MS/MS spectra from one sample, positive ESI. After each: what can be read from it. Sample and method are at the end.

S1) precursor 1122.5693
(163.0601,100) "C6H11O5+"
(145.0496,42) "C6H9O4+"
(407.3307,33) "C29H43O+"
(141.0183,32) "C6H5O4+"
(127.0391,28) "C6H7O3+"
(85.0290,22) "C4H5O2+"
(91.0395,18) "C3H7O3+"
(339.0920,17) "C12H19O11+"
(97.0288,15) "C5H5O2+"
(425.3413,14) "C29H45O2+"
(321.0815,13) "C12H17O10+"
(159.0288,12) "C6H7O5+"
(325.1125,4) "C12H21O10+"
(285.0605,4)
(177.0392,4)
(303.0711,4)
(191.1794,3)
(95.0860,3)
Annotation?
[M+NH4]+ of C53H84O24; a weak lead is CC1(C)CCC2C(=O)CC3(C)C(=CCC4C5(C)CCC(OC6OC(C(=O)O)C(OC7OC(CO)C(O)C(O)C7OC7OC(CO)C(O)C(O)C7O)C(O)C6OC6OC(CO)C(O)C(O)C6O)C(C)(C)C5CCC43C)C2(O)C1 or something close to it. Likely class: Organooxygen compounds. Elutes at 6.2 min.
Ranked candidates for C53H84O24 [M+NH4]+: Camellidin II, CC1(C)CCC2C(=O)CC3(C)C(=CCC4C5(C)CCC(OC6OC(C(=O)O)C(O)C(OC7OC(CO)C(O)C(O)C7OC7OC(CO)C(O)C(O)C7O)C6OC6OC(CO)C(O)C(O)C6O)C(C)(C)C5CCC43C)C2(O)C1 (20%); Camellioside a, CC1(C)CCC2(O)C(=O)CC3(C)C(=CCC4C5(C)CCC(OC6OC(C(=O)O)C(O)C(OC7OC(CO)C(O)C(O)C7OC7OC(CO)C(O)C(O)C7O)C6OC6OC(CO)C(O)C(O)C6O)C(C)(C)C5CCC43C)C2C1 (16%); CC1(C)CCC2C(=O)CC3(C)C(=CCC4C5(C)CCC(OC6OC(C(=O)O)C(O)C(O)C6OC6OC(CO)C(OC7OC(CO)C(O)C(O)C7OC7OC(CO)C(O)C(O)C7O)C(O)C6O)C(C)(C)C5CCC43C)C2(O)C1 (6%); CC1(C)CCC2C(=O)CC3(C)C(=CCC4C5(C)CCC(OC6OC(C(=O)O)C(OC7OC(CO)C(O)C(O)C7OC7OC(CO)C(O)C(O)C7O)C(O)C6OC6OC(CO)C(O)C(O)C6O)C(C)(C)C5CCC43C)C2(O)C1 (3%); CC1(C)CC(OC2OCC(O)C(O)C2O)C2(C)CCC3(C)C(=CC(=O)C4C5(C)CCC(OC6OC(C(=O)O)C(O)C(O)C6OC6OC(CO)C(O)C(OC7OC(CO)C(O)C(O)C7O)C6O)C(C)(CO)C5CCC43C)C2C1 (3%); not listed (52%)

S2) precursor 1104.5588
(425.3412,100) "C29H45O2+"
(407.3305,75) "C29H43O+"
(163.0601,42) "C6H11O5+"
(763.4260,33) "C41H63O13+"
(601.3732,24)
(145.0495,19) "C6H9O4+"
(141.0183,13) "C6H5O4+"
(127.0391,12) "C6H7O3+"
(85.0289,11) "C4H5O2+"
(91.0394,9) "C3H7O3+"
(97.0287,7) "C5H5O2+"
(321.0818,6) "C12H17O10+"
(339.0914,6) "C12H19O11+"
(159.0288,5) "C6H7O5+"
(203.1432,3)
Annotation?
[M+NH4]+ of C53H82O23; a weak lead is CC1(C)CCC2=C(C1)C1=CCC3C4(C)CCC(OC5OC(C(=O)O)C(O)C(OC6OC(CO)C(O)C(O)C6OC6OC(CO)C(O)C(O)C6O)C5OC5OC(CO)C(O)C(O)C5O)C(C)(C)C4CCC3(C)C1(C)CC2=O or something close to it. Likely class: Prenol lipids. Elutes at 6.9 min.
Ranked candidates for C53H82O23 [M+NH4]+: CC1(C)CCC2=C(C1)C1=CCC3C4(C)CCC(OC5OC(C(=O)O)C(O)C(OC6OC(CO)C(O)C(O)C6OC6OC(CO)C(O)C(O)C6O)C5OC5OC(CO)C(O)C(O)C5O)C(C)(C)C4CCC3(C)C1(C)CC2=O (21%); not listed (79%)

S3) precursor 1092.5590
(163.0601,100) "C6H11O5+"
(407.3307,59) "C29H43O+"
(141.0182,49) "C6H5O4+"
(145.0495,46) "C6H9O4+"
(97.0288,32) "C5H5O2+"
(127.0391,29) "C6H7O3+"
(85.0290,29) "C4H5O2+"
(425.3414,26) "C29H45O2+"
(133.0496,22) "C5H9O4+"
(339.0924,20) "C12H19O11+"
(159.0288,19) "C6H7O5+"
(295.1023,19) "C11H19O9+"
(321.0814,15) "C12H17O10+"
(91.0395,15) "C3H7O3+"
(115.0392,14) "C5H7O3+"
(273.0606,10) "C11H13O8+"
(259.0811,9) "C11H15O7+"
(241.0705,8) "C11H13O6+"
(191.1794,8) "C14H23+"
(309.0814,7) "C11H17O10+"
(95.0861,7) "C7H11+"
(291.0709,6) "C11H15O9+"
What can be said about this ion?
[M+NH4]+ of C52H82O23; a weak lead is CC1(C)CCC2(O)C(=O)CC3(C)C(=CCC4C5(C)CCC(OC6OC(C(=O)O)C(O)C(OC7OC(CO)C(O)C(O)C7OC7OCC(O)C(O)C7O)C6OC6OC(CO)C(O)C(O)C6O)C(C)(C)C5CCC43C)C2C1 or something close to it. Elutes at 6.4 min.
Ranked candidates for C52H82O23 [M+NH4]+: CC1(C)CCC2(O)C(=O)CC3(C)C(=CCC4C5(C)CCC(OC6OC(C(=O)O)C(O)C(OC7OC(CO)C(O)C(O)C7OC7OCC(O)C(O)C7O)C6OC6OC(CO)C(O)C(O)C6O)C(C)(C)C5CCC43C)C2C1 (21%); CC1(C)CCC2(O)C(=O)CC3(C)C(=CCC4C5(C)CCC(OC6OC(C(=O)O)C(O)C(OC7OC(CO)C(O)C(O)C7O)C6OC6OCC(O)C(O)C6OC6OC(CO)C(O)C(O)C6O)C(C)(C)C5CCC43C)C2C1 (4%); not listed (75%)

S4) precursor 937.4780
(493.1168,100) "C17H26NaO15+"
(937.4651,37)
(343.0634,19) "C12H16NaO10+"
(778.7475,7)
(566.5170,7)
(293.3076,7)
(266.9311,7)
(481.3000,7) "C23H45O10+"
(93.0232,6)
(78.9847,6)
(69.9155,5)
What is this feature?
Best ion formula, uncertain: C46H74NaO18+. Elutes at 6.3 min.

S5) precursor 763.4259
(763.4264,100) "C41H63O13+ precursor"
(203.1429,14) "C14H19O+"
(407.3309,12) "C29H43O+"
(425.3421,11) "C29H45O2+"
(217.1590,5) "C15H21O+"
(243.1749,4) "C17H23O+"
(255.1749,3) "C18H23O+"
(141.0178,3) "C6H5O4+"
(601.3700,3)
(121.1015,2) "C9H13+"
(91.0395,2) "C3H7O3+"
(85.0287,2) "C4H5O2+"
(217.1961,2) "C16H25+"
(269.1899,2) "C19H25O+"
(109.1015,2) "C8H13+"
(219.7701,1)
(577.8665,1)
(737.6776,1)
(737.8445,1)
(147.1161,1) "C11H15+"
(271.0031,1)
(283.2030,1)
Identity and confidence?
Best ion formula, uncertain: C41H63O13+. Elutes at 6.9 min.

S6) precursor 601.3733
(601.3750,100) "C35H53O8+ precursor"
(95.0859,33) "C7H11+"
(203.1433,25) "C14H19O+"
(407.3307,25) "C29H43O+ (loss of C6H10O7)"
(217.1589,20) "C15H21O+"
(191.1793,15) "C14H23+"
(189.1638,10) "C14H21+"
(389.3209,10) "C29H41+"
(163.1478,7) "C12H19+"
(135.1161,5) "C10H15+"
(242.9416,5)
(222.8366,5)
(214.9088,5)
(60.8966,4)
Which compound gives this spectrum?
Best ion formula, uncertain: C35H53O8+. Elutes at 6.3 min.
Ranked candidates for C35H52O8 [M+H]+: COC(=O)C(OC1CCC2(C)C(CCC3(C)C2C(=O)C=C2C4CC(C)(C(=O)O)CCC4(C)CCC23C)C1(C)C)C(=O)OC (28%); COC(=O)C1(C)C(OC(C)=O)C(OC(C)=O)CC2(C)C1CCC1(C)C2CC=C2C3C(C)C(C)CCC3(C(=O)O)CCC21C (10%); not listed (62%)

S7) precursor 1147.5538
(205.0707,100) "C8H13O6+"
(187.0601,35) "C8H11O5+"
(127.0392,11) "C6H7O3+"
(133.0496,10) "C5H9O4+"
(145.0494,8) "C6H9O4+"
(407.3314,7) "C29H43O+"
(163.0601,5) "C6H11O5+"
(141.0183,4) "C6H5O4+"
(85.0291,4) "C4H5O2+"
(109.0287,4)
(363.0911,3)
What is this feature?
[M+H]+ of C55H86O25; a weak lead is Camellioside B, CC(=O)OC1C(CO)OC(OC2C(OC3CCC4(C)C(CCC5(C)C4CC=C4C6CC(C)(C)CCC6(O)C(=O)CC45C)C3(C)C)OC(C(=O)O)C(O)C2OC2OC(CO)C(O)C(O)C2OC2OC(CO)C(O)C(O)C2O)C(O)C1O or something close to it. Likely class: Prenol lipids. Elutes at 6.5 min.
Ranked candidates for C55H86O25 [M+H]+: Camellioside B, CC(=O)OC1C(CO)OC(OC2C(OC3CCC4(C)C(CCC5(C)C4CC=C4C6CC(C)(C)CCC6(O)C(=O)CC45C)C3(C)C)OC(C(=O)O)C(O)C2OC2OC(CO)C(O)C(O)C2OC2OC(CO)C(O)C(O)C2O)C(O)C1O (10%); not listed (90%)

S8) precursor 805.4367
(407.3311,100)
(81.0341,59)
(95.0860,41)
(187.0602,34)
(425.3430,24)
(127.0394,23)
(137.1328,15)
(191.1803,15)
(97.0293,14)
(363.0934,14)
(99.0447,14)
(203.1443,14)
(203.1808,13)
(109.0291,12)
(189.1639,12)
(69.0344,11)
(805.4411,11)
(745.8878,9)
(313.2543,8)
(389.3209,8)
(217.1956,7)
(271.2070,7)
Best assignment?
By mass alone: 137.1328 C10H17+, 127.0394 C6H7O3+, 95.0860 C7H11+. Elutes at 6.5 min.

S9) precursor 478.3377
(316.2846,100) "C18H38NO3+ (loss of C6H10O5)"
(478.3375,34) "C24H48NO8+ precursor"
(60.0452,33) "C2H6NO+"
(298.2740,16) "C18H36NO2+ (loss of C6H12O6)"
(280.2634,12) "C18H34NO+ (loss of C6H14O7)"
(358.2945,6) "C20H40NO4+ (loss of C4H8O4)"
(224.1128,6) "C8H18NO6+"
(460.3275,4) "C24H46NO7+ (loss of H2O)"
(85.0290,4)
(206.1019,3)
(442.3159,3)
Identity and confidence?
A weak lead: HexCer 18:0;O2, C24H47NO8, [M+H]+. Elutes at 6.6 min.

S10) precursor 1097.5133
(655.1689,100) "C23H36NaO20+"
(1097.5135,93) "C52H82NaO23+ precursor"
(335.0947,87) "C11H20NaO10+"
(343.0632,9) "C12H16NaO10+"
What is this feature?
[M+Na]+ of C52H82O23; a weak lead is CC1(C)CCC2(O)C(=O)CC3(C)C(=CCC4C5(C)CCC(OC6OC(C(=O)O)C(O)C(OC7OC(CO)C(O)C(O)C7OC7OCC(O)C(O)C7O)C6OC6OC(CO)C(O)C(O)C6O)C(C)(C)C5CCC43C)C2C1 or something close to it. Likely class: Organooxygen compounds. Elutes at 6.4 min.

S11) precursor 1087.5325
(425.3413,100) "C29H45O2+"
(163.0601,32) "C6H11O5+"
(407.3303,26) "C29H43O+"
(601.3738,21) "C35H53O8+"
(763.4258,20) "C41H63O13+"
(145.0495,15) "C6H9O4+"
(141.0179,12) "C6H5O4+"
(127.0391,11) "C6H7O3+"
(85.0290,8) "C4H5O2+"
(97.0290,7) "C5H5O2+"
(339.0935,5) "C12H19O11+"
(159.0293,4) "C6H7O5+"
(91.0398,4)
Annotation?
[M+H]+ of C53H82O23; a weak lead is CC1(C)CCC2=C(C1)C1=CCC3C4(C)CCC(OC5OC(C(=O)O)C(O)C(OC6OC(CO)C(O)C(O)C6OC6OC(CO)C(O)C(O)C6O)C5OC5OC(CO)C(O)C(O)C5O)C(C)(C)C4CCC3(C)C1(C)CC2=O or something close to it. Likely class: Prenol lipids. Elutes at 6.9 min.
Ranked candidates: CC1(C)CCC2=C(C1)C1=CCC3C4(C)CCC(OC5OC(C(=O)O)C(O)C(OC6OC(CO)C(O)C(O)C6OC6OC(CO)C(O)C(O)C6O)C5OC5OC(CO)C(O)C(O)C5O)C(C)(C)C4CCC3(C)C1(C)CC2=O as [M+H]+ (21%); Camellidin II, CC1(C)CCC2C(=O)CC3(C)C(=CCC4C5(C)CCC(OC6OC(C(=O)O)C(O)C(OC7OC(CO)C(O)C(O)C7OC7OC(CO)C(O)C(O)C7O)C6OC6OC(CO)C(O)C(O)C6O)C(C)(C)C5CCC43C)C2(O)C1 as [M+H-H2O]+ (7%); Camellioside a, CC1(C)CCC2(O)C(=O)CC3(C)C(=CCC4C5(C)CCC(OC6OC(C(=O)O)C(O)C(OC7OC(CO)C(O)C(O)C7OC7OC(CO)C(O)C(O)C7O)C6OC6OC(CO)C(O)C(O)C6O)C(C)(C)C5CCC43C)C2C1 as [M+H-H2O]+ (3%); not listed (69%)

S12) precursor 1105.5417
(163.0601,100) "C6H11O5+"
(145.0495,45) "C6H9O4+"
(141.0183,40) "C6H5O4+"
(127.0390,30) "C6H7O3+"
(85.0290,27) "C4H5O2+"
(91.0394,23) "C3H7O3+"
(407.3316,21) "C29H43O+"
(97.0289,18) "C5H5O2+"
(159.0288,13) "C6H7O5+"
(321.0829,12)
(425.3400,10)
(339.0918,9) "C12H19O11+"
(177.0403,4) "C6H9O6+"
(285.0594,4)
(745.9916,4)
(303.0714,3)
(914.8829,3)
(1047.3762,3)
(115.0387,3)
What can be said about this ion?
[M+H]+ of C53H84O24; a weak lead is Camellioside a, CC1(C)CCC2(O)C(=O)CC3(C)C(=CCC4C5(C)CCC(OC6OC(C(=O)O)C(O)C(OC7OC(CO)C(O)C(O)C7OC7OC(CO)C(O)C(O)C7O)C6OC6OC(CO)C(O)C(O)C6O)C(C)(C)C5CCC43C)C2C1 or something close to it. Elutes at 6.3 min.
Ranked candidates for C53H84O24 [M+H]+: Camellioside a, CC1(C)CCC2(O)C(=O)CC3(C)C(=CCC4C5(C)CCC(OC6OC(C(=O)O)C(O)C(OC7OC(CO)C(O)C(O)C7OC7OC(CO)C(O)C(O)C7O)C6OC6OC(CO)C(O)C(O)C6O)C(C)(C)C5CCC43C)C2C1 (13%); Camellidin II, CC1(C)CCC2C(=O)CC3(C)C(=CCC4C5(C)CCC(OC6OC(C(=O)O)C(O)C(OC7OC(CO)C(O)C(O)C7OC7OC(CO)C(O)C(O)C7O)C6OC6OC(CO)C(O)C(O)C6O)C(C)(C)C5CCC43C)C2(O)C1 (13%); not listed (74%)

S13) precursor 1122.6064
(145.0496,100) "C6H9O4+"
(163.0601,66) "C6H11O5+"
(85.0290,63) "C4H5O2+"
(325.1133,55) "C12H21O10+"
(127.0391,33) "C6H7O3+"
(97.0288,17) "C5H5O2+"
(91.0394,8) "C3H7O3+"
(289.0921,6) "C12H17O8+"
(439.3548,5)
(141.0185,5) "C6H5O4+"
(203.1786,5)
(191.1791,5) "C14H23+"
(407.3315,4) "C29H43O+"
(929.7522,3)
(880.1050,3)
(942.4818,3)
(907.3299,3)
(109.0286,3)
(339.9515,3)
(832.5229,3)
What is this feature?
Likely formula C54H88O23 ([M+NH4]+, ion C54H92NO23+). Likely class: Prenol lipids. Elutes at 6.4 min.
Ranked candidates for C54H88O23 [M+NH4]+: Calenduloside D, CC1(C)CCC2(C(=O)OC3OC(CO)C(O)C(O)C3O)CCC3(C)C(=CCC4C5(C)CCC(OC6OC(CO)C(O)C(OC7OC(CO)C(O)C(O)C7O)C6OC6OC(CO)C(O)C(O)C6O)C(C)(C)C5CCC43C)C2C1 (18%); CC1(C)CCC2(C(=O)O)CCC3(C)C(=CCC4C5(C)CCC(OC6OC(CO)C(O)C(OC7OC(CO)C(O)C(OC8OC(CO)C(O)C(O)C8O)C7O)C6OC6OC(CO)C(O)C(O)C6O)C(C)(C)C5CCC43C)C2C1 (in silico) (5%); CC1(C)CCC2(C(=O)OC3OC(CO)C(O)C(O)C3OC3OC(CO)C(O)C(O)C3O)CCC3(C)C(=CCC4C5(C)CCC(OC6OC(CO)C(O)C(O)C6OC6OC(CO)C(O)C(O)C6O)C(C)(C)C5CCC43C)C2C1 (4%); not listed (73%)

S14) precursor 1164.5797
(205.0706,100) "C8H13O6+"
(187.0601,28) "C8H11O5+"
(407.3308,16) "C29H43O+"
(127.0391,11) "C6H7O3+"
(145.0495,8) "C6H9O4+"
(133.0496,7) "C5H9O4+"
(425.3406,6) "C29H45O2+"
(163.0601,5) "C6H11O5+"
(363.0920,5) "C14H19O11+"
(85.0290,4) "C4H5O2+"
(381.1024,3)
What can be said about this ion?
[M+NH4]+ of C55H86O25; a weak lead is Camellioside B, CC(=O)OC1C(CO)OC(OC2C(OC3CCC4(C)C(CCC5(C)C4CC=C4C6CC(C)(C)CCC6(O)C(=O)CC45C)C3(C)C)OC(C(=O)O)C(O)C2OC2OC(CO)C(O)C(O)C2OC2OC(CO)C(O)C(O)C2O)C(O)C1O or something close to it. Elutes at 6.5 min.
Ranked candidates for C55H86O25 [M+NH4]+: Camellioside B, CC(=O)OC1C(CO)OC(OC2C(OC3CCC4(C)C(CCC5(C)C4CC=C4C6CC(C)(C)CCC6(O)C(=O)CC45C)C3(C)C)OC(C(=O)O)C(O)C2OC2OC(CO)C(O)C(O)C2OC2OC(CO)C(O)C(O)C2O)C(O)C1O (15%); CC(=O)OCC1OC(OC2C(OC3CCC4(C)C(CCC5(C)C4CC=C4C6CC(C)(C)CCC6(O)C(=O)CC45C)C3(C)C)OC(C(=O)O)C(O)C2OC2OC(CO)C(O)C(O)C2OC2OC(CO)C(O)C(O)C2O)C(O)C(O)C1O (in silico) (5%); not listed (80%)

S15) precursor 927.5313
(441.3726,100) "C30H49O2+"
(603.4254,44) "C36H59O7+"
(423.3611,19)
(85.0290,17) "C4H5O2+"
(145.0499,15) "C6H9O4+"
(127.0392,8) "C6H7O3+"
(765.4776,7) "C42H69O12+ (loss of C6H10O5)"
(203.1799,6) "C15H23+"
(163.0603,4) "C6H11O5+"
(97.0290,4) "C5H5O2+"
Best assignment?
Likely formula C48H78O17 ([M+H]+, ion C48H79O17+). Likely class: Prenol lipids. Elutes at 7.3 min.

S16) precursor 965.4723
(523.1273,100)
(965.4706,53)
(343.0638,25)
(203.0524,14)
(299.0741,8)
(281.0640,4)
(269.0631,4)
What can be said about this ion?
Likely formula C47H74O19 ([M+Na]+, ion C47H74NaO19+). Much of the strong signal is not assigned to this ion. Elutes at 6.4 min.

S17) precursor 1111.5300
(365.1053,100) "C12H22NaO11+"
(685.1795,100) "C24H38NaO21+"
(1111.5277,87) "C53H84NaO23+ precursor"
(343.0650,5)
Annotation?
Best ion formula, uncertain: C53H84NaO23+. Elutes at 7.2 min.
Ranked candidates for C53H84O23 [M+Na]+: Kalopanax-Saponin F, CC1(C)CCC2(C(=O)OC3OC(CO)C(O)C(O)C3O)CCC3(C)C(=CCC4C5(C)CCC(OC6OC(C(=O)O)C(O)C(OC7OC(CO)C(O)C(O)C7O)C6OC6OCC(O)C(O)C6O)C(C)(C)C5CCC43C)C2C1 (6%); Stipuleanoside r2, CC1(C)CCC2(C(=O)OC3OC(CO)C(O)C(O)C3O)CCC3(C)C(=CCC4C5(C)CCC(OC6OC(C(=O)O)C(OC7OC(CO)C(O)C7O)C(OC7OC(CO)C(O)C(O)C7O)C6O)C(C)(C)C5CCC43C)C2C1 (5%); CC1(C)CCC2(C(=O)OC3OC(CO)C(O)C(O)C3O)CCC3(C)C(=CCC4C5(C)CCC(OC6OC(C(=O)O)C(O)C(OC7OCC(O)C(O)C7O)C6OC6OC(CO)C(O)C(O)C6O)C(C)(C)C5CCC43C)C2C1 (4%); not listed (85%)

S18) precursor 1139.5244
(1139.5248,100) "C54H84NaO24+ precursor"
(697.1791,93) "C25H38NaO21+"
(335.0946,88) "C11H20NaO10+"
(385.0724,11)
(341.0867,7) "C15H17O9+"
(311.0747,3)
Which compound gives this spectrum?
[M+Na]+ of C54H84O24; a weak lead is CC(=O)OC1C(CO)OC(OC2C(OC3CCC4(C)C(CCC5(C)C4CC=C4C6CC(C)(C)CCC6(O)C(=O)CC45C)C3(C)C)OC(C(=O)O)C(O)C2OC2OC(CO)C(O)C(O)C2OC2OCC(O)C(O)C2O)C(O)C1O or something close to it. Elutes at 6.7 min.
Ranked candidates for C54H84O24 [M+Na]+: CC(=O)OC1C(CO)OC(OC2C(OC3CCC4(C)C(CCC5(C)C4CC=C4C6CC(C)(C)CCC6(O)C(=O)CC45C)C3(C)C)OC(C(=O)O)C(O)C2OC2OC(CO)C(O)C(O)C2OC2OCC(O)C(O)C2O)C(O)C1O (10%); not listed (90%)

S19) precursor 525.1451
(127.0391,100) "C6H7O3+"
(81.0341,73) "C5H5O+"
(97.0289,67) "C5H5O2+"
(187.0600,61) "C8H11O5+"
(141.0183,46) "C6H5O4+"
(109.0288,44) "C6H5O2+"
(85.0290,41) "C4H5O2+"
(181.0498,23) "C9H9O4+"
(69.0342,23) "C4H5O+"
(145.0496,21) "C6H9O4+"
(173.0445,19) "C7H9O5+"
(99.0447,19) "C5H7O2+"
(91.0395,16) "C3H7O3+"
(61.0292,14) "C2H5O2+"
(205.0713,10) "C8H13O6+"
(113.0237,10) "C5H5O3+"
(159.0293,9) "C6H7O5+"
(277.2164,9)
(187.0241,7) "C7H7O6+"
(363.0920,7) "C14H19O11+ (loss of C6H10O5)"
(215.0552,6) "C9H11O6+"
(73.0291,6) "C3H5O2+"
What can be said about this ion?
Best ion formula, uncertain: C20H29O16+. Elutes at 6.4 min.

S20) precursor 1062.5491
(163.0601,100) "C6H11O5+"
(407.3307,89) "C29H43O+"
(141.0183,50) "C6H5O4+"
(425.3417,44) "C29H45O2+"
(97.0289,40) "C5H5O2+"
(145.0496,32) "C6H9O4+"
(339.0930,25) "C12H19O11+"
(115.0393,24) "C5H7O3+"
(85.0290,22) "C4H5O2+"
(159.0288,20) "C6H7O5+"
(127.0391,19) "C6H7O3+"
(273.0609,17) "C11H13O8+"
(133.0496,17) "C5H9O4+"
(91.0397,14) "C3H7O3+"
(321.0819,13) "C12H17O10+"
(95.0858,11) "C7H11+"
(191.1795,10) "C14H23+"
(211.0592,10)
(295.1013,9)
(265.0921,9) "C10H17O8+"
(229.0709,9) "C10H13O6+"
(309.0810,8) "C11H17O10+"
Best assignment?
[M+NH4]+ of C51H80O22; a weak lead is CC1(C)CCC2(O)C(=O)CC3(C)C(=CCC4C5(C)CCC(OC6OC(C(=O)O)C(OC7OC(CO)C(O)C7O)C(OC7OCC(O)C(O)C7O)C6OC6OC(CO)C(O)C(O)C6O)C(C)(C)C5CCC43C)C2C1 or something close to it. Elutes at 6.4 min.

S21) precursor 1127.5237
(685.1794,100) "C24H38NaO21+"
(365.1053,96) "C12H22NaO11+"
(1127.5239,96) "C53H84NaO24+ precursor"
(343.0636,5) "C12H16NaO10+"
Identity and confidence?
[M+Na]+ of C53H84O24; a weak lead is Camellidin II, CC1(C)CCC2C(=O)CC3(C)C(=CCC4C5(C)CCC(OC6OC(C(=O)O)C(O)C(OC7OC(CO)C(O)C(O)C7OC7OC(CO)C(O)C(O)C7O)C6OC6OC(CO)C(O)C(O)C6O)C(C)(C)C5CCC43C)C2(O)C1 or something close to it. Likely class: Organooxygen compounds. Elutes at 6.2 min.
Ranked candidates for C53H84O24 [M+Na]+: Camellidin II, CC1(C)CCC2C(=O)CC3(C)C(=CCC4C5(C)CCC(OC6OC(C(=O)O)C(O)C(OC7OC(CO)C(O)C(O)C7OC7OC(CO)C(O)C(O)C7O)C6OC6OC(CO)C(O)C(O)C6O)C(C)(C)C5CCC43C)C2(O)C1 (39%); Camellioside a, CC1(C)CCC2(O)C(=O)CC3(C)C(=CCC4C5(C)CCC(OC6OC(C(=O)O)C(O)C(OC7OC(CO)C(O)C(O)C7OC7OC(CO)C(O)C(O)C7O)C6OC6OC(CO)C(O)C(O)C6O)C(C)(C)C5CCC43C)C2C1 (16%); CC1(C)CCC2C(=O)CC3(C)C(=CCC4C5(C)CCC(OC6OC(C(=O)O)C(OC7OC(CO)C(O)C(O)C7OC7OC(CO)C(O)C(O)C7O)C(O)C6OC6OC(CO)C(O)C(O)C6O)C(C)(C)C5CCC43C)C2(O)C1 (7%); CC1(C)CCC2C(=O)CC3(C)C(=CCC4C5(C)CCC(OC6OC(C(=O)O)C(O)C(O)C6OC6OC(CO)C(OC7OC(CO)C(O)C(O)C7OC7OC(CO)C(O)C(O)C7O)C(O)C6O)C(C)(C)C5CCC43C)C2(O)C1 (6%); not listed (32%)

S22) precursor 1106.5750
(163.0601,100) "C6H11O5+"
(145.0496,40) "C6H9O4+"
(409.3462,32) "C29H45O+"
(141.0184,31) "C6H5O4+"
(127.0391,29) "C6H7O3+"
(85.0290,26) "C4H5O2+"
(91.0396,17) "C3H7O3+"
(97.0288,16) "C5H5O2+"
(391.3357,13) "C29H43+"
(339.0924,13) "C12H19O11+"
(159.0288,11) "C6H7O5+"
(321.0822,10) "C12H17O10+"
(325.1128,4) "C12H21O10+"
(285.0612,4)
(177.0393,3)
(303.0706,3)
Best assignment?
[M+NH4]+ of C53H84O23; a weak lead is Stipuleanoside r2, CC1(C)CCC2(C(=O)OC3OC(CO)C(O)C(O)C3O)CCC3(C)C(=CCC4C5(C)CCC(OC6OC(C(=O)O)C(OC7OC(CO)C(O)C7O)C(OC7OC(CO)C(O)C(O)C7O)C6O)C(C)(C)C5CCC43C)C2C1 or something close to it. Likely class: Prenol lipids. Elutes at 7.2 min.
Ranked candidates for C53H84O23 [M+NH4]+: Pseudo-ginsenoside-RI3, CC1(C)CCC2(C(=O)OC3OCC(O)C(O)C3O)CCC3(C)C(=CCC4C5(C)CCC(OC6OC(COC7OC(C(=O)O)C(O)C(O)C7OC7OC(CO)C(O)C(O)C7O)C(O)C(O)C6O)C(C)(C)C5CCC43C)C2C1 (7%); Stipuleanoside r2, CC1(C)CCC2(C(=O)OC3OC(CO)C(O)C(O)C3O)CCC3(C)C(=CCC4C5(C)CCC(OC6OC(C(=O)O)C(OC7OC(CO)C(O)C7O)C(OC7OC(CO)C(O)C(O)C7O)C6O)C(C)(C)C5CCC43C)C2C1 (3%); not listed (90%)

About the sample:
Organism or sample type: Neolitsea sericea
MS platform: Orbitrap Fusion
Material: leaf
Setting: botanical garden, adult live plants
Dataset: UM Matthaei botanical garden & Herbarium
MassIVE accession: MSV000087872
